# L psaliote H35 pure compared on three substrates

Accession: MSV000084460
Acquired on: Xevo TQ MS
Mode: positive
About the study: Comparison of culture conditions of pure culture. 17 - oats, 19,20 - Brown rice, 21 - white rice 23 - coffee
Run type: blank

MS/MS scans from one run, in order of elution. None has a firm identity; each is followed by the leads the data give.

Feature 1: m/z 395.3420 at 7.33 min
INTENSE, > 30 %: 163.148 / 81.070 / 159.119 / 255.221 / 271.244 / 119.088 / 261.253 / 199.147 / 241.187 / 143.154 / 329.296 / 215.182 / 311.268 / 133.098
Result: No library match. No formula scored well.

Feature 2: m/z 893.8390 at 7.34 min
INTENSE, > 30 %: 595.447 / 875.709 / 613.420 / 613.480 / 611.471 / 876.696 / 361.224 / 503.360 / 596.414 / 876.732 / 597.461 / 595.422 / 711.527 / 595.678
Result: Best ion formula, uncertain: C56H110NO6+. What was isolated is the M+1 isotope of that ion.

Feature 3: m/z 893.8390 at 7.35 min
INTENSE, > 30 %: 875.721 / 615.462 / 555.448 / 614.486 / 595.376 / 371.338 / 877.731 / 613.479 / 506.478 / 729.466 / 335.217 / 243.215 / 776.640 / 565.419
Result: Best ion formula, uncertain: C56H110NO6+. What was isolated is the M+1 isotope of that ion.

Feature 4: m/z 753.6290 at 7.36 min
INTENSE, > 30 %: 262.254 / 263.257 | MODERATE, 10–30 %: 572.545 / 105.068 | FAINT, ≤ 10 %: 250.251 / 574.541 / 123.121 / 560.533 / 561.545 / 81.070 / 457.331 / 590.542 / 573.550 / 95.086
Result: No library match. No formula scored well.

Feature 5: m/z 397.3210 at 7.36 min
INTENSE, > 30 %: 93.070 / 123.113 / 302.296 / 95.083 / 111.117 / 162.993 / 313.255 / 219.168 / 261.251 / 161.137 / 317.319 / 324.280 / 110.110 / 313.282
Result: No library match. No formula scored well.

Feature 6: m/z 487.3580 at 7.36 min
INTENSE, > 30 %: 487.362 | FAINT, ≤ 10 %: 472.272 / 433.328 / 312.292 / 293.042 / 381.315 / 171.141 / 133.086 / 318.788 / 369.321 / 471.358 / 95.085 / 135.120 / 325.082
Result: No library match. No formula scored well.

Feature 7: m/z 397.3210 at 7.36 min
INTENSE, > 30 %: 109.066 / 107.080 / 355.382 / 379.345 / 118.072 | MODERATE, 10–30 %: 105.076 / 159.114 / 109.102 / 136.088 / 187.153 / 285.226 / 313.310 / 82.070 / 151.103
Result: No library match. No formula scored well.

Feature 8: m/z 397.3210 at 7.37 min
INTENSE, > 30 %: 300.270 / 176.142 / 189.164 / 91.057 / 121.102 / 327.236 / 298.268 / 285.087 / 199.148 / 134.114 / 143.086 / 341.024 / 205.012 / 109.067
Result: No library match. No formula scored well.
